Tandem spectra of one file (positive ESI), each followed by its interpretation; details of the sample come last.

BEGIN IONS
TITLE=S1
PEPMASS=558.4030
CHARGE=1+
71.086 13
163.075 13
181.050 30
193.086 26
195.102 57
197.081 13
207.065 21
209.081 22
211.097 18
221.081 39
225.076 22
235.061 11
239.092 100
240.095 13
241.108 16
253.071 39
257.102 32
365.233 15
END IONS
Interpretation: Ion formula probably C30H56NO8+. This scan alone may not settle the call. Confidence 0.70. RT 6.8 min.
Peaks:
  71.086 C5H11+
  163.075 C10H11O2+
  181.050 C9H9O4+
  193.086 C11H13O3+
  195.102 C11H15O3+
  197.081 C10H13O4+
  207.065 C11H11O4+
  209.081 C11H13O4+
  211.097 C11H15O4+
  221.081 C12H13O4+
  225.076 C11H13O5+
  235.061 C12H11O5+
  239.092 C12H15O5+
  241.108 C12H17O5+
  253.071 C12H13O6+
  257.102 C12H17O6+

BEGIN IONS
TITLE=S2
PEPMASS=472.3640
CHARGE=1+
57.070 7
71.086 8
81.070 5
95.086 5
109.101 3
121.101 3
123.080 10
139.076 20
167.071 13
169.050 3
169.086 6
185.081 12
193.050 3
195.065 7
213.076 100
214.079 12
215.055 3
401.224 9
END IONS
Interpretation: Ion C26H50NO6+, likely [M+NH4]+ of C26H46O6; structure open. This scan alone may not settle the call. Confidence 0.85. RT 6.9 min.
Peaks:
  57.070 C4H9+
  71.086 C5H11+
  81.070 C6H9+
  95.086 C7H11+
  123.080 C8H11O+
  139.076 C8H11O2+
  167.071 C9H11O3+
  169.086 C9H13O3+
  185.081 C9H13O4+
  195.065 C10H11O4+
  213.076 C10H13O5+

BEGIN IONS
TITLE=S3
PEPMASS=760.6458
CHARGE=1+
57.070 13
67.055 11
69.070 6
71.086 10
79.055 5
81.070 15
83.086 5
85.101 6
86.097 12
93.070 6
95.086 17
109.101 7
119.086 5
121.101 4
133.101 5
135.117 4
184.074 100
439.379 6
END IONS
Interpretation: Small ions: 119.086 C9H11+, 109.101 C8H13+, 95.086 C7H11+, 93.070 C7H9+, 86.097 C5H12N+, 85.101 C6H13+, 83.086 C6H11+, 81.070 C6H9+, 79.055 C6H7+, 71.086 C5H11+, 69.070 C5H9+, 67.055 C5H7+, 57.070 C4H9+. RT 6.9 min.

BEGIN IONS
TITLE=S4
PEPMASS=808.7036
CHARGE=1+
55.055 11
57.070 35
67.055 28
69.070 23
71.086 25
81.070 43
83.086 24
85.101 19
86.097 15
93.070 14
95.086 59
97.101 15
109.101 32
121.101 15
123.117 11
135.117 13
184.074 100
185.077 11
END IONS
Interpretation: Small ions: 135.117 C10H15+, 123.117 C9H15+, 121.101 C9H13+, 109.101 C8H13+, 97.101 C7H13+, 95.086 C7H11+, 93.070 C7H9+, 86.097 C5H12N+, 85.101 C6H13+, 83.086 C6H11+, 81.070 C6H9+, 71.086 C5H11+, 69.070 C5H9+, 67.055 C5H7+, 57.070 C4H9+, 55.055 C4H7+. RT 6.9 min.

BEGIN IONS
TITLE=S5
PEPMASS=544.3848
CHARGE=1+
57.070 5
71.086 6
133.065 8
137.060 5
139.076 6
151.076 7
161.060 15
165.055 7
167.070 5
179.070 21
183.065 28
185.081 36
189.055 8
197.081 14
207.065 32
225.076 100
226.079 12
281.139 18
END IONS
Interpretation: Ion formula probably C29H54NO8+. This scan alone may not settle the call. Confidence 0.56. RT 7.0 min.
Peaks:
  57.070 C4H9+
  71.086 C5H11+
  133.065 C9H9O+
  137.060 C8H9O2+
  139.076 C8H11O2+
  151.076 C9H11O2+
  161.060 C10H9O2+
  165.055 C9H9O3+
  167.070 C9H11O3+
  179.070 C10H11O3+
  183.065 C9H11O4+
  185.081 C9H13O4+
  189.055 C11H9O3+
  197.081 C10H13O4+
  207.065 C11H11O4+
  225.076 C11H13O5+
  281.139 C15H21O5+

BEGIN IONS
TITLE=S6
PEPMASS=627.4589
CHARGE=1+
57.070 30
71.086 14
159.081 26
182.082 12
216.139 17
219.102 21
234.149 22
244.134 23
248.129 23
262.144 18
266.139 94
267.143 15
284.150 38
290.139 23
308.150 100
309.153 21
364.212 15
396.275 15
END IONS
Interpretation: Ion C34H63N2O8+, likely [M+NH4]+ of C34H59NO8; structure open. Confidence 0.78. RT 7.0 min.
Peaks:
  57.070 C4H9+
  71.086 C5H11+
  159.081 C11H11O+
  182.082 C9H12NO3+
  216.139 C14H18NO+
  219.102 C13H15O3+
  234.149 C14H20NO2+
  244.134 C15H18NO2+
  248.129 C14H18NO3+
  262.144 C15H20NO3+
  266.139 C14H20NO4+
  284.150 C14H22NO5+
  290.139 C16H20NO4+
  308.150 C16H22NO5+
  396.275 C22H38NO5+

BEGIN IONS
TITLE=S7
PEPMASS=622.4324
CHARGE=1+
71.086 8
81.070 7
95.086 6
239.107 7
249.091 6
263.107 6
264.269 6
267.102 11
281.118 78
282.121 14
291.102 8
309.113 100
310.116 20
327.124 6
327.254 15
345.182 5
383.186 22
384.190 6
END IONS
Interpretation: Small ions: 95.086 C7H11+, 81.070 C6H9+, 71.086 C5H11+. RT 7.0 min.

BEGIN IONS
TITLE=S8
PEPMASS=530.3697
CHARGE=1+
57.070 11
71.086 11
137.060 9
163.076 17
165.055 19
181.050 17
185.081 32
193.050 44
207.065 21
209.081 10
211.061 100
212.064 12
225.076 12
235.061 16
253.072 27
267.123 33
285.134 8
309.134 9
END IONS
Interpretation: Ion C28H52NO8+, likely [M+NH4]+ of C28H48O8; structure open. This scan alone may not settle the call. Confidence 0.79. RT 7.0 min.
Peaks:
  57.070 C4H9+
  71.086 C5H11+
  137.060 C8H9O2+
  163.076 C10H11O2+
  165.055 C9H9O3+
  181.050 C9H9O4+
  185.081 C9H13O4+
  193.050 C10H9O4+
  207.065 C11H11O4+
  209.081 C11H13O4+
  211.061 C10H11O5+
  225.076 C11H13O5+
  235.061 C12H11O5+
  253.072 C12H13O6+
  267.123 C14H19O5+
  285.134 C14H21O6+

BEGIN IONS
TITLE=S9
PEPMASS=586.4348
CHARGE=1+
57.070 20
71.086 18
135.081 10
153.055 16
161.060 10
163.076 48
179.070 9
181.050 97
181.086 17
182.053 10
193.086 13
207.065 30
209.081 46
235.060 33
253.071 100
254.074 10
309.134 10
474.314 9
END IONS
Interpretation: Ion C32H60NO8+, likely [M+NH4]+ of C32H56O8; structure open. Confidence 0.77. RT 7.0 min.
Peaks:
  57.070 C4H9+
  71.086 C5H11+
  135.081 C9H11O+
  153.055 C8H9O3+
  161.060 C10H9O2+
  163.076 C10H11O2+
  179.070 C10H11O3+
  181.050 C9H9O4+
  181.086 C10H13O3+
  193.086 C11H13O3+
  207.065 C11H11O4+
  209.081 C11H13O4+
  235.060 C12H11O5+
  253.071 C12H13O6+
  309.134 C16H21O6+

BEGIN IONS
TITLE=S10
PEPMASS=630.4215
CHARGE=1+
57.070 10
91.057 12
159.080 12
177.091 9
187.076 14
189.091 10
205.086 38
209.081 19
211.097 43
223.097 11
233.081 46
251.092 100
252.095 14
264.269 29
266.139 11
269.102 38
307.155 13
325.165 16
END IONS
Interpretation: Small ions: 57.070 C4H9+. RT 7.0 min.

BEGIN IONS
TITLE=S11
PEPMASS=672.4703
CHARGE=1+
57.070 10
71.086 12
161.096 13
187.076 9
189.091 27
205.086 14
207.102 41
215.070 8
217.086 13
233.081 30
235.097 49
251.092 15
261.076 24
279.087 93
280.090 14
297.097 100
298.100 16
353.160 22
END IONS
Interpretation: Small ions: 71.086 C5H11+, 57.070 C4H9+. RT 7.0 min.

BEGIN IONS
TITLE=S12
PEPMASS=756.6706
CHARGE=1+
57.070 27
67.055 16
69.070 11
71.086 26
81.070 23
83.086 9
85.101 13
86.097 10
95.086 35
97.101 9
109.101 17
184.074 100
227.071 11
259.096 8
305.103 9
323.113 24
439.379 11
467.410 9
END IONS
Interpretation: Small ions: 109.101 C8H13+, 97.101 C7H13+, 95.086 C7H11+, 86.097 C5H12N+, 85.101 C6H13+, 83.086 C6H11+, 81.070 C6H9+, 71.086 C5H11+, 69.070 C5H9+, 67.055 C5H7+, 57.070 C4H9+. RT 7.1 min.

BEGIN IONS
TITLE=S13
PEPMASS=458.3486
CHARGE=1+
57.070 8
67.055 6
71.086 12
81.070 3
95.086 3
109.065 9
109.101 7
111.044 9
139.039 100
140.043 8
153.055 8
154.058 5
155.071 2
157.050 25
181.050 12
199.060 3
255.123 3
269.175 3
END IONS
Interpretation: Composition C25H48NO6+; not identified further. This scan alone may not settle the call. Confidence 0.91. RT 7.1 min.
Peaks:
  57.070 C4H9+
  67.055 C5H7+
  71.086 C5H11+
  109.065 C7H9O+
  109.101 C8H13+
  111.044 C6H7O2+
  139.039 C7H7O3+
  153.055 C8H9O3+
  157.050 C7H9O4+
  181.050 C9H9O4+

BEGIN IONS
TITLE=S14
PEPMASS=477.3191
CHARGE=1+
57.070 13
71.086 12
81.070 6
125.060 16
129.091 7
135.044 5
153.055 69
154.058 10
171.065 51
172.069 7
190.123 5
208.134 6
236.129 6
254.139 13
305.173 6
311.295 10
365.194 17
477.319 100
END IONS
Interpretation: Ion formula probably C26H46NaO6+. Confidence 0.69. RT 7.1 min.
Peaks:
  57.070 C4H9+
  71.086 C5H11+
  81.070 C6H9+
  125.060 C7H9O2+
  129.091 C7H13O2+
  135.044 C8H7O2+
  153.055 C8H9O3+
  171.065 C8H11O4+
  305.173 C16H26NaO4+
  311.295 C20H39O2+
  365.194 C18H30NaO6+
  477.319 C26H46NaO6+ precursor

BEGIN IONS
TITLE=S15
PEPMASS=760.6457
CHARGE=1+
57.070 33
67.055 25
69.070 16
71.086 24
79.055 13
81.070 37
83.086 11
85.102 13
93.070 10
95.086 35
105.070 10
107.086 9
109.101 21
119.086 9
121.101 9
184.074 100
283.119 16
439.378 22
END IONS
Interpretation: Small ions: 121.101 C9H13+, 119.086 C9H11+, 109.101 C8H13+, 107.086 C8H11+, 105.070 C8H9+, 95.086 C7H11+, 93.070 C7H9+, 85.102 C6H13+, 83.086 C6H11+, 81.070 C6H9+, 79.055 C6H7+, 71.086 C5H11+, 69.070 C5H9+, 67.055 C5H7+, 57.070 C4H9+. RT 7.1 min.

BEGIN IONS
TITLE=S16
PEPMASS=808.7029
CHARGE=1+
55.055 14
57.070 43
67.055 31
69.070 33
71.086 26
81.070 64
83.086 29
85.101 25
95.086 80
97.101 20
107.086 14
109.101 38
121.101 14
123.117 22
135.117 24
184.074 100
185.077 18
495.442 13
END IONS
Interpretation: Small ions: 135.117 C10H15+, 123.117 C9H15+, 121.101 C9H13+, 109.101 C8H13+, 107.086 C8H11+, 97.101 C7H13+, 95.086 C7H11+, 85.101 C6H13+, 83.086 C6H11+, 81.070 C6H9+, 71.086 C5H11+, 69.070 C5H9+, 67.055 C5H7+, 57.070 C4H9+, 55.055 C4H7+. RT 7.1 min.

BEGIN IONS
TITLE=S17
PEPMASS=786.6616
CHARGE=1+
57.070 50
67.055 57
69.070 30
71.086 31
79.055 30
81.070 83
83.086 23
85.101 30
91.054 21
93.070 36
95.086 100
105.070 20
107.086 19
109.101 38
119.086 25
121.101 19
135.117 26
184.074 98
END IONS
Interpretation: Small ions: 135.117 C10H15+, 121.101 C9H13+, 119.086 C9H11+, 109.101 C8H13+, 107.086 C8H11+, 105.070 C8H9+, 95.086 C7H11+, 93.070 C7H9+, 91.054 C7H7+, 85.101 C6H13+, 83.086 C6H11+, 81.070 C6H9+, 79.055 C6H7+, 71.086 C5H11+, 69.070 C5H9+, 67.055 C5H7+, 57.070 C4H9+. Commonly read as 91.054 (benzyl or tropylium), though other structures fit. RT 7.2 min.

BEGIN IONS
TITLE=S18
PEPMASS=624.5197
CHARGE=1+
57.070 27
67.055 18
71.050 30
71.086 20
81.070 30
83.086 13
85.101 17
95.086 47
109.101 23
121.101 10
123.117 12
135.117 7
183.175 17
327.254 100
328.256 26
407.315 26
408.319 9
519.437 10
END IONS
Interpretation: Ion formula probably C37H70NO6+. RT 7.2 min.
Peaks:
  57.070 C4H9+
  67.055 C5H7+
  71.050 C4H7O+
  71.086 C5H11+
  81.070 C6H9+
  83.086 C6H11+
  85.101 C6H13+
  95.086 C7H11+
  109.101 C8H13+
  121.101 C9H13+
  123.117 C9H15+
  135.117 C10H15+
  183.175 C12H23O+
  327.254 C19H35O4+
  407.315 C25H43O4+

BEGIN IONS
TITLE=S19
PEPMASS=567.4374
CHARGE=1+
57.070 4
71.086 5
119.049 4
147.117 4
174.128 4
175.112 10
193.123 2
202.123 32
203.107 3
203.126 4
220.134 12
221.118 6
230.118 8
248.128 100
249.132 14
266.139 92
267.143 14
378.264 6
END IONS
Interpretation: Ion formula probably C32H59N2O6+. Confidence 0.66. RT 7.2 min.
Peaks:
  57.070 C4H9+
  71.086 C5H11+
  147.117 C11H15+
  174.128 C12H16N+
  175.112 C12H15O+
  202.123 C13H16NO+
  220.134 C13H18NO2+
  221.118 C13H17O3+
  230.118 C14H16NO2+
  248.128 C14H18NO3+
  266.139 C14H20NO4+
  378.264 C22H36NO4+

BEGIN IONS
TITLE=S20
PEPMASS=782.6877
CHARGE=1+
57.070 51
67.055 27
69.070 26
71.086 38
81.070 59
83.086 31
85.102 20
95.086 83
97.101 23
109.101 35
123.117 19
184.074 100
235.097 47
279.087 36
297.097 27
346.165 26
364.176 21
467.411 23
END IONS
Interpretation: Small ions: 123.117 C9H15+, 109.101 C8H13+, 97.101 C7H13+, 95.086 C7H11+, 85.102 C6H13+, 83.086 C6H11+, 81.070 C6H9+, 71.086 C5H11+, 69.070 C5H9+, 67.055 C5H7+, 57.070 C4H9+. RT 7.3 min.

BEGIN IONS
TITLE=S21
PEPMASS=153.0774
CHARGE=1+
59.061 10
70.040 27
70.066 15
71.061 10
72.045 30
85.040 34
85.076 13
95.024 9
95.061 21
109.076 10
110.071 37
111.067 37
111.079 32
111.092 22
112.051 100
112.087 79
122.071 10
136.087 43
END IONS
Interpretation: Ion formula probably C6H9N4O+. Confidence 0.85. RT 7.3 min.
Peaks:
  59.061 C2H7N2+
  70.066 C4H8N+
  71.061 C3H7N2+
  72.045 C3H6NO+
  85.040 C3H5N2O+
  85.076 C4H9N2+
  95.024 C4H3N2O+
  95.061 C5H7N2+
  110.071 C5H8N3+
  111.067 C4H7N4+
  112.051 C4H6N3O+

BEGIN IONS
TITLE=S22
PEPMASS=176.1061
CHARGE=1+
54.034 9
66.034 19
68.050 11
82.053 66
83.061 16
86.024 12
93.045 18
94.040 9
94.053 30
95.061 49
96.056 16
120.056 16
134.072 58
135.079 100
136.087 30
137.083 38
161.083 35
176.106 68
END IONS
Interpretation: Small ions: 161.083 C8H9N4+, 137.083 C6H9N4+, 136.087 C7H10N3+, 134.072 C7H8N3+, 120.056 C6H6N3+, 68.050 C4H6N+, 66.034 C4H4N+, 54.034 C3H4N+. RT 7.3 min.

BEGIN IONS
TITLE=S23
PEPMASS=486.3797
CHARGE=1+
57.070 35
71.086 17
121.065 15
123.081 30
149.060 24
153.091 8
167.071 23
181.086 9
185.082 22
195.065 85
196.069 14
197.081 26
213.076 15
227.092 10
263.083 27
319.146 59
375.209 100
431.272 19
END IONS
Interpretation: Ion C27H52NO6+, likely [M+NH4]+ of C27H48O6; structure open. This scan alone may not settle the call. Confidence 0.75. RT 7.3 min.
Peaks:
  57.070 C4H9+
  71.086 C5H11+
  121.065 C8H9O+
  123.081 C8H11O+
  149.060 C9H9O2+
  153.091 C9H13O2+
  167.071 C9H11O3+
  181.086 C10H13O3+
  185.082 C9H13O4+
  195.065 C10H11O4+
  197.081 C10H13O4+
  213.076 C10H13O5+
  227.092 C11H15O5+

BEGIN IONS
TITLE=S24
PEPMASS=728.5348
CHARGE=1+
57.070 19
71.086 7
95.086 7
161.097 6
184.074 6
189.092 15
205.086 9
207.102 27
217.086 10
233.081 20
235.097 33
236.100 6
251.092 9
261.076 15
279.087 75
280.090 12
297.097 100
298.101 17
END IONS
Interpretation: Small ions: 95.086 C7H11+, 71.086 C5H11+, 57.070 C4H9+. RT 7.4 min.

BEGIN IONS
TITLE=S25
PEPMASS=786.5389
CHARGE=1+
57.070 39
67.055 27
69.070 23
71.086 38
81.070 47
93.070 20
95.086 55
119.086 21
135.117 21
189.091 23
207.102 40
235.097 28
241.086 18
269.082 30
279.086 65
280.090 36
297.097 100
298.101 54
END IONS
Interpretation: Small ions: 135.117 C10H15+, 119.086 C9H11+, 95.086 C7H11+, 93.070 C7H9+, 81.070 C6H9+, 71.086 C5H11+, 69.070 C5H9+, 67.055 C5H7+, 57.070 C4H9+. RT 7.4 min.

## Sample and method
Sample origin: Mus musculus
Mass spectrometer: Q Exactive
Method: C18 positive mode DDA Q Exactive
Project: Maternal Infant Mouse Antibiotics
